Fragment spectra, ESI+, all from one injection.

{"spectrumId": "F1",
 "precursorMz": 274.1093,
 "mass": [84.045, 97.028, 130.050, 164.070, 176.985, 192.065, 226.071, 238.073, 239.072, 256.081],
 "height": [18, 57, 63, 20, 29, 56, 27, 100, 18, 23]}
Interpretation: Ion formula probably C15H16NO4+. Estimated probability 0.54. Retention 1.9 min.
Annotated peaks: 84.045 C4H6NO+; 97.028 C5H5O2+; 130.050 C5H8NO3+; 164.070 C9H10NO2+; 192.065 C10H10NO3+ (loss of C5H6O); 239.072 C15H11O3+ (loss of H2O + NH3)
Candidates for C15H15NO4 [M+H]+, with the chance of each: Zelandopam, Oc1ccc(C2CNCc3c2ccc(O)c3O)cc1O: 0.18; other: 0.82

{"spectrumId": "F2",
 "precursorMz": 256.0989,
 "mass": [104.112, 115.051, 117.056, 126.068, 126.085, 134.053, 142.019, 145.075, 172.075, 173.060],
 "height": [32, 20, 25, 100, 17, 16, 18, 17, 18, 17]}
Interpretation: Unassigned. Retention 1.9 min.

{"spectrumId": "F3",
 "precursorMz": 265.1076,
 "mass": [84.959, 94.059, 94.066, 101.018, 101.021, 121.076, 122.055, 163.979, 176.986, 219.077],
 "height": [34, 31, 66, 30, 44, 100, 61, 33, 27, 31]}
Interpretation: Fragments with one fitting formula: 94.066 C6H8N+. Retention 2.0 min.

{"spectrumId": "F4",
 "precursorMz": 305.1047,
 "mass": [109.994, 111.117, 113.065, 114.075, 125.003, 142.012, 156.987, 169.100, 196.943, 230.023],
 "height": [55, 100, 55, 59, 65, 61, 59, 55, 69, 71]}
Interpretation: Fragments with one fitting formula: 142.012 C5H4NO4+, 111.117 C8H15+. Retention 2.0 min.

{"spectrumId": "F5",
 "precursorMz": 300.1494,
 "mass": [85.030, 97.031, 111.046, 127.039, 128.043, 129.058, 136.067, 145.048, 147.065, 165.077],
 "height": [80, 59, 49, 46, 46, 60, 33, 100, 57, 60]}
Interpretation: Fragments with one fitting formula: 111.046 C6H7O2+, 85.030 C4H5O2+. Retention 2.0 min.

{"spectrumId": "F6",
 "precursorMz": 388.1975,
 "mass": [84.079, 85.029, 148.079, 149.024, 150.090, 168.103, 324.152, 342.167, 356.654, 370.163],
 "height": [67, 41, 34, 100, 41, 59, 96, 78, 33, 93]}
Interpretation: Candidate ion formulas, none certain: C22H30NO3S+ (73% of fragment height). Retention 2.1 min.

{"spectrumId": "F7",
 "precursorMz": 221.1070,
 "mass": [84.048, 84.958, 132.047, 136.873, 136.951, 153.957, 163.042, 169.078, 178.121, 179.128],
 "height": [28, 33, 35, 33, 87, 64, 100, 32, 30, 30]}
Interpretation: No annotation. Retention 2.1 min.

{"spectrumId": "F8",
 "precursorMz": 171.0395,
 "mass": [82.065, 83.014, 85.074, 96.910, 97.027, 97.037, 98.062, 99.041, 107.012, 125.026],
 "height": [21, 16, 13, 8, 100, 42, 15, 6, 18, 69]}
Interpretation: Losses from the precursor: C2H2O3 to 97.037. Fragments with one fitting formula: 83.014 C4H3O2+. Retention 2.1 min.

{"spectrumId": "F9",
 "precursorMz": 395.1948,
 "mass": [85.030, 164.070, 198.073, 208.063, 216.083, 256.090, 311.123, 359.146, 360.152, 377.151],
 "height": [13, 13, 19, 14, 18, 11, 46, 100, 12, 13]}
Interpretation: Losses from the precursor: H2O + NH3 to 360.152. Fragments with one fitting formula: 85.030 C4H5O2+. Retention 2.2 min.

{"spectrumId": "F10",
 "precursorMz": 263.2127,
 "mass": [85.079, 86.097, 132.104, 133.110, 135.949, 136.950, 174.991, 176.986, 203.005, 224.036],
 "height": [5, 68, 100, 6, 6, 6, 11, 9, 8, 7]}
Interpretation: Fragments with one fitting formula: 86.097 C5H12N+. Often a marker: 86.097 (leucine or isoleucine immonium); isomers are possible. Retention 2.2 min.

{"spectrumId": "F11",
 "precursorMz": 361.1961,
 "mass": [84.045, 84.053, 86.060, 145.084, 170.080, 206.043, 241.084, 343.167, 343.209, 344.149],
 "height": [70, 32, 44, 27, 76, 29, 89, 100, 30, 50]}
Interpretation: Fragments with one fitting formula: 86.060 C4H8NO+, 84.045 C4H6NO+. Often a marker: 84.045 (glutamate or glutamine fragment); isomers are possible. Retention 2.3 min.

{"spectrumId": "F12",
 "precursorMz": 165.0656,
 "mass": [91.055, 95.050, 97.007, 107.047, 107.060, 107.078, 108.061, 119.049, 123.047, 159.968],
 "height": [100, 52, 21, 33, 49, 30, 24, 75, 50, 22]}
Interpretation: Candidate ion formulas, none certain: C8H9N2O2+ (51% of fragment height). The first would be C8H8N2O2 as [M+H]+. Assuming C8H9N2O2+: fragments: 107.060 C6H7N2+, 95.050 C6H7O+, 91.055 C7H7+. Retention 2.3 min.

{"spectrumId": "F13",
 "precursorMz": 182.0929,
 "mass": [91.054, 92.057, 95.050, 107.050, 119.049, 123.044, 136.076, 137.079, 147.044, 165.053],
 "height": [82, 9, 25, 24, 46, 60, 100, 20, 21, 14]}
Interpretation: Candidate ion formulas, none certain: C8H12N3O2+ (85% of fragment height). Retention 2.3 min.

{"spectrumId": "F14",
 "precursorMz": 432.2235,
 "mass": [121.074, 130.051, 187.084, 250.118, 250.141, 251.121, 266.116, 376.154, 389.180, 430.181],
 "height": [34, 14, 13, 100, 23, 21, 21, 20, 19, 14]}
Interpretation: Candidate ion formulas, none certain: C24H34NO4S+ (83% of fragment height). Losses from the precursor: C4H8 to 376.154. Retention 2.4 min.

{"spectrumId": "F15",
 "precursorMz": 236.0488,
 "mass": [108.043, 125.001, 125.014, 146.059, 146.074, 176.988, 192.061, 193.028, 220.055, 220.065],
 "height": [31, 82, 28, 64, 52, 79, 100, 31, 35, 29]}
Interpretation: Unassigned. Retention 2.5 min.

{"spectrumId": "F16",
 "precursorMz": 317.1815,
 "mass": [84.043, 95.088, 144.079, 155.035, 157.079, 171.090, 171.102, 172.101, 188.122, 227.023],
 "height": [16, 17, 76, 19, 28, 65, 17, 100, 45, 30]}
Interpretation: Unknown. Retention 2.7 min.

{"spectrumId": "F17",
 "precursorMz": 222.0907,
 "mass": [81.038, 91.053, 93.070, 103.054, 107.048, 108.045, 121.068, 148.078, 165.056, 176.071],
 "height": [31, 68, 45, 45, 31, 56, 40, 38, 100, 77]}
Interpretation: Candidate ion formulas, none certain: C10H12N3O3+ (58% of fragment height). Retention 2.7 min.

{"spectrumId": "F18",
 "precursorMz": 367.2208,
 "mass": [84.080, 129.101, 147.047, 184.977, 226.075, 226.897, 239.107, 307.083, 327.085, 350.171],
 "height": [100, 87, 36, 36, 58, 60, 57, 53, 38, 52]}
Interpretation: Fragments with one fitting formula: 84.080 C5H10N+. Often a marker: 84.080 (lysine or pipecolate immonium); isomers are possible. Retention 2.8 min.

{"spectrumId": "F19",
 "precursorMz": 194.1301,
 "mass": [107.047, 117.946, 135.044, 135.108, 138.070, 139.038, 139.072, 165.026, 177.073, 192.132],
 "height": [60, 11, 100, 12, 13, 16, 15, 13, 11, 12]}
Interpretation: Ion formula probably C10H16N3O+. The call may need more than this one scan. Retention 2.8 min.

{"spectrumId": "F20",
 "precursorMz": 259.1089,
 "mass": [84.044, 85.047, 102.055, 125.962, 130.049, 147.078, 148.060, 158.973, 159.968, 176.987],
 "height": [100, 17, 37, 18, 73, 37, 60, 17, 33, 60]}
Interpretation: Fragments with one fitting formula: 102.055 C4H8NO2+. Retention 2.9 min.

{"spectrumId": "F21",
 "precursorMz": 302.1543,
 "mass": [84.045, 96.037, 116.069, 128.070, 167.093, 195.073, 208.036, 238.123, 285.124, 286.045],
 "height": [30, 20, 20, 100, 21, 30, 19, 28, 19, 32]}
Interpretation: Losses from the precursor: NH3 to 285.124. Fragments with one fitting formula: 84.045 C4H6NO+. Often a marker: 84.045 (glutamate or glutamine fragment); isomers are possible. Retention 3.0 min.

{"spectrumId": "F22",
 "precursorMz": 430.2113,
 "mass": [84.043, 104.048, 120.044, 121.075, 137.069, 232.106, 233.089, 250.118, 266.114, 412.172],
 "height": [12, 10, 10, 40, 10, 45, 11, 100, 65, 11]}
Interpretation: No confident match or formula. Retention 3.1 min.

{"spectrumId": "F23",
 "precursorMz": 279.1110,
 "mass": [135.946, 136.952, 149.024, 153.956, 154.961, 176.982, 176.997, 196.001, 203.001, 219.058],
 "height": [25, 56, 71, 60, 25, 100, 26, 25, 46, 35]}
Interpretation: Likely metal adduct ion. Estimated probability 0.54. Retention 3.1 min.

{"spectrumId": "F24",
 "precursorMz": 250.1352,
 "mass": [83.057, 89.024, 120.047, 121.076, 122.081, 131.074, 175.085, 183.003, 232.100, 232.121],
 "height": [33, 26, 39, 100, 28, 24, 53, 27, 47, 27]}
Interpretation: Losses from the precursor: H2O to 232.121. Retention 3.1 min.

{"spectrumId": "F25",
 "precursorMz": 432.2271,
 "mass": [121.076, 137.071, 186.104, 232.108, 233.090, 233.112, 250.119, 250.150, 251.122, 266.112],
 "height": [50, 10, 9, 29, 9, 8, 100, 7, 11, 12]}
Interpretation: Unassigned. Retention 3.1 min.

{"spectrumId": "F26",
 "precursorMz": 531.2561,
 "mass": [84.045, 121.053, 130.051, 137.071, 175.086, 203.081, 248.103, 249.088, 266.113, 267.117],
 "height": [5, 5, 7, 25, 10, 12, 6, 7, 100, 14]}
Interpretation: Candidate ion formulas, none certain: C19H39N4O13+ (98% of fragment height). Retention 3.3 min.

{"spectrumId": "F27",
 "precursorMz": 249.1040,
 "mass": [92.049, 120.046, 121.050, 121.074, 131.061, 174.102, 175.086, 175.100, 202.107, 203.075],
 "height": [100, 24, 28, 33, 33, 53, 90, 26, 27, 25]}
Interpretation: Losses from the precursor: C2H2O3 to 175.100. Retention 3.3 min.

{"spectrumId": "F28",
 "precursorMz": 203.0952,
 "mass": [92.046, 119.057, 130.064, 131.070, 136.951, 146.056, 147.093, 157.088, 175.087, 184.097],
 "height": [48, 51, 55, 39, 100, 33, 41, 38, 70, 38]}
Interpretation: Losses from the precursor: CH2O2 to 157.088. Retention 3.3 min.

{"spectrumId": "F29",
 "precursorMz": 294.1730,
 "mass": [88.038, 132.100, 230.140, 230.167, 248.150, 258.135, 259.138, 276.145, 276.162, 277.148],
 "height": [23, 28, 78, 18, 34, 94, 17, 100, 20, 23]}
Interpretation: Losses from the precursor: H2O to 276.162. Fragments with one fitting formula: 88.038 C3H6NO2+. Retention 3.3 min.

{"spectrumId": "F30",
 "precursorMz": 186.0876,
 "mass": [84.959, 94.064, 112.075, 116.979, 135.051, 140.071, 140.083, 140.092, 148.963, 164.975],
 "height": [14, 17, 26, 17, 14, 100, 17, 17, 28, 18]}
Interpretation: Candidate ion formulas, none certain: C7H12N3O3+ (32% of fragment height). Retention 3.4 min.

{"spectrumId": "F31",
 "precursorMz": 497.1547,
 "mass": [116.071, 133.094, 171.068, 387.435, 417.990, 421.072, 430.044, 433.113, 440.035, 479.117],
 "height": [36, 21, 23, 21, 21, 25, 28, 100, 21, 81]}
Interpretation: Fragments with one fitting formula: 116.071 C5H10NO2+. Retention 3.5 min.

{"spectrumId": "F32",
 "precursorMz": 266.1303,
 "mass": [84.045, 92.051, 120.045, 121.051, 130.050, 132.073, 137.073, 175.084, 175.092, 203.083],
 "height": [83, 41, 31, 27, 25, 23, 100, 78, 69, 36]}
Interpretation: Fragments with one fitting formula: 84.045 C4H6NO+. Often a marker: 84.045 (glutamate or glutamine fragment); isomers are possible. Retention 3.5 min.

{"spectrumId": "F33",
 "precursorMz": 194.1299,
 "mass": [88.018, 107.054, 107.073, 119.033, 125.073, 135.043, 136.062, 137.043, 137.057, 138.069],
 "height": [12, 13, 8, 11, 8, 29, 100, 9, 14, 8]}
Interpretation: Candidate ion formulas, none certain: C10H16N3O+ (58% of fragment height). Retention 3.9 min.

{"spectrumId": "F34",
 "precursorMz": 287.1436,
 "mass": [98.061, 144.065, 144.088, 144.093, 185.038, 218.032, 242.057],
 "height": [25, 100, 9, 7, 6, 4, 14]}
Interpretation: C16H19N2O3+; most likely C16H18N2O3 as [M+H]+. No structure assigned. Estimated probability 0.89. Retention 4.2 min.
Annotated peaks: 98.061 C5H8NO+; 144.065 C6H10NO3+
